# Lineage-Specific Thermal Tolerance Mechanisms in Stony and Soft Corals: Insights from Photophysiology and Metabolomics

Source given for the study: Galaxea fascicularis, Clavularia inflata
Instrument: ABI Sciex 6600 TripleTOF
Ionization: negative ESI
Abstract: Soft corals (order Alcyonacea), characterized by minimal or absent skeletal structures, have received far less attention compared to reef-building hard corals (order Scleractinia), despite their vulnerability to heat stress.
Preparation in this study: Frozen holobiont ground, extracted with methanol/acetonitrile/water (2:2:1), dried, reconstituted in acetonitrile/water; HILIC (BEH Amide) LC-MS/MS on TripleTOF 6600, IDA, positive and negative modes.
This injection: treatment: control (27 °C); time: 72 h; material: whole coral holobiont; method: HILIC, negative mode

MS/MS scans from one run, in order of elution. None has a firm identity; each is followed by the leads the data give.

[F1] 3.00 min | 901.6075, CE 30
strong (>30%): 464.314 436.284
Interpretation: Ion formula probably C44H91N2O12P2-. This ion alone may not settle the call.

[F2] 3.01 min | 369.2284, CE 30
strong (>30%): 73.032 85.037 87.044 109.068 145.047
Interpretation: Ion formula probably C20H33O6-. Much of the strong signal is not assigned to this ion.

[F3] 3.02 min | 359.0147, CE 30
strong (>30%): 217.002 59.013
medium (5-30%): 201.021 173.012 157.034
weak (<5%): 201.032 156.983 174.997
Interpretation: By mass alone: 59.013 C2H3O2-. Tentative formulas, best first: C16H11N2O4S2- (score 0.26, explains 100%). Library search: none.

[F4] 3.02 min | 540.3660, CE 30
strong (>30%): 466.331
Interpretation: Tentatively the lipid LPC O-16:0 (C24H52NO6P, [M+CH3COO]-).
Fragment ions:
- 466.331 C23H49NO6P-

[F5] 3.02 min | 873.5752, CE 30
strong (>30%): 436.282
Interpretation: Likely the lipid LPE O-16:1 (C21H44NO6P, [2M-H]-). This ion alone may not settle the call.

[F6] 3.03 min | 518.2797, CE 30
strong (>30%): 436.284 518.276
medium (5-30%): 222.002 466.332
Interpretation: Tentative formulas, best first: C25H46NO6P2- (score 0.46, explains 86%). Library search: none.

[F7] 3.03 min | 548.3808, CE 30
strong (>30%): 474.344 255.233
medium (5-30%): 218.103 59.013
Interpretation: Tentative formulas, best first: C28H54NO9- (score 0.61, explains 91%). Assuming C28H54NO9-: fragments: 474.344 C25H48NO7-, 255.233 C16H31O2-, 218.103 C9H16NO5-, 59.013 C2H3O2-. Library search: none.

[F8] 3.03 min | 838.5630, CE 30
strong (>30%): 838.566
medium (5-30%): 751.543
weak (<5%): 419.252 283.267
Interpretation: The ion is C46H81NO10P-. A better scan would help confirm this.

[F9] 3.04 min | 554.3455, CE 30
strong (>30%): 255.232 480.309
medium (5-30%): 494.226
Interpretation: Ion formula probably C26H53NO9P-.
Fragment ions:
- 480.309 C23H47NO7P-
- 255.232 C16H31O2-

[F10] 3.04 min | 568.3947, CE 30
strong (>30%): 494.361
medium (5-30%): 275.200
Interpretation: Ion C28H59NO8P-, likely [M+CH3COO]- of C26H56NO6P; structure open. A better scan would help confirm this. The spectrum may be mixed.
Fragment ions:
- 494.361 C25H53NO6P-
- 275.200 C18H27O2-

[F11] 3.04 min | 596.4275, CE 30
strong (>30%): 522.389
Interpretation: Ion formula probably C30H63NO8P-.
Fragment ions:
- 522.389 C27H57NO6P-
Structure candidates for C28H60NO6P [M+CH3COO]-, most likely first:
- 0.23 CCCCCCCCCCCCCCCCCCOCC(COP(=O)([O-])OCC[N+](C)(C)C)OCC
- 0.08 CC(C)CCCC(C)CCCC(C)CCCC(C)CCC(OP(=O)([O-])OCC[N+](C)(C)C)C(O)CO
- 0.69 other

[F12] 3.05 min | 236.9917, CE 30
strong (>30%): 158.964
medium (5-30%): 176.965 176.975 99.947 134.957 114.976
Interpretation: Reads as inorganic or metal-containing ion.

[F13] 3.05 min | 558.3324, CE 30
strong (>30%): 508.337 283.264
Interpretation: Likely the lipid LPC 18:0 (C26H54NO7P, [M+Cl]-).
Fragment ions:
- 283.264 C18H35O2-

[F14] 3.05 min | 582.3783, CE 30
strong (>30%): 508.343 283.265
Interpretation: Likely the lipid LPC 18:0 (C26H54NO7P, [M+CH3COO]-).
Fragment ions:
- 283.265 C18H35O2-

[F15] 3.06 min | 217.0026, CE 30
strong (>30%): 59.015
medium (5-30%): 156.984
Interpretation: By mass alone: 59.015 C2H3O2-. Tentative formulas, best first: C5H5N4O4S- (score 0.64, explains 100%); C4H11O6P2- (score 0.35, explains 100%). If right, neutral C5H6N4O4S, [M-H]-. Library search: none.

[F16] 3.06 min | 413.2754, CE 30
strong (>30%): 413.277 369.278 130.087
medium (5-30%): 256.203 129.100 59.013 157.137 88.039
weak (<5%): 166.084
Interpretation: By mass alone: 88.039 C3H6NO2-, 59.013 C2H3O2-. No formula scored well. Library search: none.

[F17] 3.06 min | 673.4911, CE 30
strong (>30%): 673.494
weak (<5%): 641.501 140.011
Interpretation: Ion formula probably C36H70N2O7P-.

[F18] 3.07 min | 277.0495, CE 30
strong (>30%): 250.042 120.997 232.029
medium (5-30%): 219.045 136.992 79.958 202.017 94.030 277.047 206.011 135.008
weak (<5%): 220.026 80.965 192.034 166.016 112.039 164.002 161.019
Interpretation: Ion formula probably C9H13N2O6S-.
Fragment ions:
- 277.047 precursor
- 250.042 C8H12NO6S-
- 232.029 C8H10NO5S-
- 220.026 C7H10NO5S-
- 219.045 C7H11N2O4S-
- 206.011 C6H8NO5S-
- 202.017 C7H8NO4S-
- 192.034 C6H10NO4S-
- 166.016 C7H4NO4-
- 164.002 C4H6NO4S-
- 136.992 C3H5O4S-
- 120.997 C3H5O3S-
- 112.039 C5H6NO2-
- 94.030 C5H4NO-
- 80.965 HO3S-

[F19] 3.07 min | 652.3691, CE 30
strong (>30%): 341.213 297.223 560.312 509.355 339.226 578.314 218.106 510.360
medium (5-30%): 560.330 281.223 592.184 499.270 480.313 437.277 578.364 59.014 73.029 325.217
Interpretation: By mass alone: 73.029 C3H5O2-, 59.014 C2H3O2-. No formula scored well. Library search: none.

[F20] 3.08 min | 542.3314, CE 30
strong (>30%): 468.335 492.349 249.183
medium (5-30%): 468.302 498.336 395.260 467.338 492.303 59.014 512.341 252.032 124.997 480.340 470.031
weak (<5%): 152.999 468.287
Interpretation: Neutral losses: C2H2O3 to 468.335. By mass alone: 59.014 C2H3O2-. No formula scored well. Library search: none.

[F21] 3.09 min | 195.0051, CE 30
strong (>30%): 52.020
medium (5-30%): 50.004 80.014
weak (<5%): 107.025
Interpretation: Ion C7H3N2O5-, likely [M-H]- of C7H4N2O5; structure open.

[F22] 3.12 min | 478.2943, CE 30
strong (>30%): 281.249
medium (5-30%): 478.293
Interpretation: Ion C23H45NO7P-, likely [M-H]- of C23H46NO7P; structure open.
Fragment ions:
- 478.293 precursor
- 281.249 C18H33O2-

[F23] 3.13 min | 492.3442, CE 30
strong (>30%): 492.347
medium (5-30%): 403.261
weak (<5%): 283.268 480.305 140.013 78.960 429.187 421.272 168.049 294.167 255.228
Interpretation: Ion formula probably C25H51NO6P-.
Fragment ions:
- 492.347 precursor
- 421.272 C21H42O6P-
- 403.261 C21H40O5P-
- 78.960 O3P-
Structure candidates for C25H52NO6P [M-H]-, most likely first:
- 0.21 CCCCCCCCC=CCCCCCCCCOCC(O)COP(=O)(O)OCCN(C)C
- 0.79 other

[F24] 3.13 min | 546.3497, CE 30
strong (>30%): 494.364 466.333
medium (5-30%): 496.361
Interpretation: Tentative formulas, best first: C28H53NO7P- (score 0.32, explains 91%). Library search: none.

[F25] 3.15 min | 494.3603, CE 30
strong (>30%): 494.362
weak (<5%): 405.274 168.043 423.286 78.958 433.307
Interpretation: Ion formula probably C25H53NO6P-.
Fragment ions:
- 494.362 precursor
- 433.307 C23H46O5P-
- 423.286 C21H44O6P-
- 405.274 C21H42O5P-
- 168.043 C4H11NO4P-
- 78.958 O3P-
Structure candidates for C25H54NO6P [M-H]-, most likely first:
- 0.15 CCCCCCCCCCCCCCCCCCOCC(O)COP(=O)(O)OCCN(C)C
- 0.85 other
